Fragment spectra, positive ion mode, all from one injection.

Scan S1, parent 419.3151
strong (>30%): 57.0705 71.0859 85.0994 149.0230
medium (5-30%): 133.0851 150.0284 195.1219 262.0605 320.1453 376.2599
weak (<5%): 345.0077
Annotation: Ranked ion formulas (unconfirmed): C26H43O4+, score 0.61. Top candidate: [M+H]+ of C26H42O4. Assuming C26H43O4+: assigned ions: 149.0230 C8H5O3+, 71.0859 C5H11+, 57.0705 C4H9+. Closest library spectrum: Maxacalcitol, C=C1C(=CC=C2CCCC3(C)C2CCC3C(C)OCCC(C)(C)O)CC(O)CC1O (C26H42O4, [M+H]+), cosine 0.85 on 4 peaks; too weak to name it. Observed at 19.4 min.

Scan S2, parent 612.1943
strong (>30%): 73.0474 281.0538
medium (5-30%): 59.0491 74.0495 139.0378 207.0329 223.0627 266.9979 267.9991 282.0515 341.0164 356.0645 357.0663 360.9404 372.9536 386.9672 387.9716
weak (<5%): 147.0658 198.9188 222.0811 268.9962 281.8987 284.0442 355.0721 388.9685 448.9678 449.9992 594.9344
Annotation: Likely siloxane background ion. Observed at 19.3 min.

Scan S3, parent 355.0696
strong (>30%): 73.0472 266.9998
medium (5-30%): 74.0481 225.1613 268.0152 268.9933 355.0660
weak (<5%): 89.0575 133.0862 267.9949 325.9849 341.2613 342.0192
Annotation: Likely siloxane background ion. Observed at 19.3 min.

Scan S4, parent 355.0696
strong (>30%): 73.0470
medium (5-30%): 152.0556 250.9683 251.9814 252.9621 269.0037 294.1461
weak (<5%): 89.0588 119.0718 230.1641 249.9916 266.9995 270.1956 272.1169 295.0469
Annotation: Likely siloxane background ion. Observed at 19.2 min.

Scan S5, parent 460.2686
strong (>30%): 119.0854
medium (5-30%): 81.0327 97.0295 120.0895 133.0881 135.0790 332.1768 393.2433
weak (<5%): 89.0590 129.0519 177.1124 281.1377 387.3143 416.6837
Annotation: Best ion formula, uncertain: C26H38NO6+. This scan alone may not settle the call. Observed at 19.4 min.
Annotated peaks: 81.0327: C5H5O+; 119.0854: C9H11+; 281.1377: C15H21O5+ loss of C11H17NO; 332.1768: C23H24O2+•

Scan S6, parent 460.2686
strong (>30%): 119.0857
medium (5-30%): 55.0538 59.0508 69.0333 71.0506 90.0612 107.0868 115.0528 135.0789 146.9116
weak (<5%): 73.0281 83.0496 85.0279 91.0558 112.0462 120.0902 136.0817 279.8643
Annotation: Best ion formula, uncertain: C26H38NO6+. This scan alone may not settle the call. Observed at 19.3 min.
Annotated peaks: 55.0538: C4H7+; 69.0333: C4H5O+; 73.0281: C3H5O2+; 119.0857: C9H11+

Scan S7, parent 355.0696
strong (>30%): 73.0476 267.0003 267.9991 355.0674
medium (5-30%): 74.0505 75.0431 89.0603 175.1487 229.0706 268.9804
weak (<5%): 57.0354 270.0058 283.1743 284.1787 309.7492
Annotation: Likely siloxane background ion. Observed at 19.3 min.

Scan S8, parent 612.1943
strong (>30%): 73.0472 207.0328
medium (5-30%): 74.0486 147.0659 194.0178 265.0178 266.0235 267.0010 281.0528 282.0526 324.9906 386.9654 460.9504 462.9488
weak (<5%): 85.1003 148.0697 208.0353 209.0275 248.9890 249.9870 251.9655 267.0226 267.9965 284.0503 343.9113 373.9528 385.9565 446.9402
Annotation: Likely siloxane background ion. Observed at 19.3 min.

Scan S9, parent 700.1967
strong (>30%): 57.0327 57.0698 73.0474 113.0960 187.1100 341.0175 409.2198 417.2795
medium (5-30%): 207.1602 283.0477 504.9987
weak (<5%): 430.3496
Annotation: Small ions: 57.0698 C4H9+, 57.0327 C3H5O+. Observed at 19.3 min.

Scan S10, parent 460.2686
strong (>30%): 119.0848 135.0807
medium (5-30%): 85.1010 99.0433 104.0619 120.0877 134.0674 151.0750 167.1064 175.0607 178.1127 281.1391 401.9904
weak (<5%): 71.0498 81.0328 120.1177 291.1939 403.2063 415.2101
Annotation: Best ion formula, uncertain: C26H38NO6+. This scan alone may not settle the call. Observed at 19.3 min.
Annotated peaks: 85.1010: C6H13+; 99.0433: C5H7O2+; 104.0619: C8H8+•; 119.0848: C9H11+; 135.0807: C9H11O+; 151.0750: C9H11O2+; 167.1064: C10H15O2+; 175.0607: C7H11O5+; 281.1391: C15H21O5+ loss of C11H17NO

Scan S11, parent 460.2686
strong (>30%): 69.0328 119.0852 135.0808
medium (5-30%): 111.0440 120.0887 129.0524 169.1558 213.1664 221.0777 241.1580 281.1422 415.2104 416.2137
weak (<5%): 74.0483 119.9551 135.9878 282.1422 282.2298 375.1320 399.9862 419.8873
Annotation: Best ion formula, uncertain: C26H38NO6+. This scan alone may not settle the call. Observed at 19.3 min.
Annotated peaks: 69.0328: C4H5O+; 111.0440: C6H7O2+; 119.0852: C9H11+; 135.0808: C9H11O+; 241.1580: C17H21O+; 281.1422: C18H19NO2+•; 415.2104: C24H31O6+ loss of C2H7N

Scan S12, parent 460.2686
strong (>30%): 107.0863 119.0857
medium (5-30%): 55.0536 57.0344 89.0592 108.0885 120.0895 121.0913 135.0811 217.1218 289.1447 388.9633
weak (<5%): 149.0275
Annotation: Best ion formula, uncertain: C26H38NO6+. This scan alone may not settle the call. Observed at 19.3 min.
Annotated peaks: 55.0536: C4H7+; 57.0344: C3H5O+; 107.0863: C8H11+; 119.0857: C9H11+; 135.0811: C9H11O+; 217.1218: C14H17O2+; 289.1447: C17H21O4+ loss of C9H17NO2

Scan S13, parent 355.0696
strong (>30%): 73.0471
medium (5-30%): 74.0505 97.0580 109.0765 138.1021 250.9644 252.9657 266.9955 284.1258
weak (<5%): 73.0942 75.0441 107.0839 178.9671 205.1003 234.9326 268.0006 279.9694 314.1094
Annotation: Likely siloxane background ion. Observed at 19.3 min.

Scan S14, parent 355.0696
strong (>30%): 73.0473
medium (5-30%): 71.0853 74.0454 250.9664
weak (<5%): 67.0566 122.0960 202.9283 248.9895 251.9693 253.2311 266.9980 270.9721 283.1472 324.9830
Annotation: Likely siloxane background ion. Observed at 19.3 min.

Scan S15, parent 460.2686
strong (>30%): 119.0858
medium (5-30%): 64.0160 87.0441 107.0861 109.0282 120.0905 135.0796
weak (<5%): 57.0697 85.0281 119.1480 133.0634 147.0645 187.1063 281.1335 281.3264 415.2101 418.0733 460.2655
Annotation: Best ion formula, uncertain: C26H38NO6+. This scan alone may not settle the call. Observed at 19.3 min.
Annotated peaks: 87.0441: C4H7O2+; 107.0861: C8H11+; 109.0282: C6H5O2+; 119.0858: C9H11+; 135.0796: C9H11O+; 460.2655: C26H38NO6+ (precursor)

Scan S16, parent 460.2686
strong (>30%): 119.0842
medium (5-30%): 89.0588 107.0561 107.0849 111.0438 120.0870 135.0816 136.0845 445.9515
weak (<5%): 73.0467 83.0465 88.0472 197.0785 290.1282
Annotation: Best ion formula, uncertain: C26H38NO6+. This scan alone may not settle the call. Observed at 19.3 min.

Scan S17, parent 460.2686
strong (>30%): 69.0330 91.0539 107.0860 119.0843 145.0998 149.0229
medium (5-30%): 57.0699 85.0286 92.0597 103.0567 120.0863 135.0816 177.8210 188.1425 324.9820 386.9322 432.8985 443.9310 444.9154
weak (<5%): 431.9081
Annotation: Best ion formula, uncertain: C26H38NO6+. Observed at 19.3 min.
Annotated peaks: 57.0699: C4H9+; 69.0330: C4H5O+; 85.0286: C4H5O2+; 91.0539: C7H7+; 107.0860: C8H11+; 149.0229: C8H5O3+; 188.1425: C13H18N+

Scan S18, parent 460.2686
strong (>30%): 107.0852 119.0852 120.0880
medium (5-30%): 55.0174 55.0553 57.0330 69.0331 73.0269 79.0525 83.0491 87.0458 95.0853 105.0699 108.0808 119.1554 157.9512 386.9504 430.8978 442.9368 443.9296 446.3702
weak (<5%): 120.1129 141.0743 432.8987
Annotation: Best ion formula, uncertain: C26H38NO6+. This scan alone may not settle the call. Observed at 19.3 min.
Annotated peaks: 55.0174: C3H3O+; 57.0330: C3H5O+; 69.0331: C4H5O+; 83.0491: C5H7O+; 95.0853: C7H11+; 105.0699: C8H9+; 107.0852: C8H11+; 108.0808: C7H10N+; 119.0852: C9H11+

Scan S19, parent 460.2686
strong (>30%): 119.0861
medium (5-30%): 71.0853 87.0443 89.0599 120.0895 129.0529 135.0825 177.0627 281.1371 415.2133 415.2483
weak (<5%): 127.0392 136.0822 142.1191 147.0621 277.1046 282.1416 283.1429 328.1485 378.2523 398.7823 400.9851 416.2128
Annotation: Best ion formula, uncertain: C26H38NO6+. This scan alone may not settle the call. Observed at 19.3 min.
Annotated peaks: 71.0853: C5H11+; 87.0443: C4H7O2+; 119.0861: C9H11+; 127.0392: C6H7O3+; 281.1371: C15H21O5+ loss of C11H17NO; 415.2133: C24H31O6+ loss of C2H7N; 415.2483: C25H35O5+ loss of CH3NO

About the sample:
MS platform: 6545 Q-TOF LC/MS
This injection: run type: blank
Title: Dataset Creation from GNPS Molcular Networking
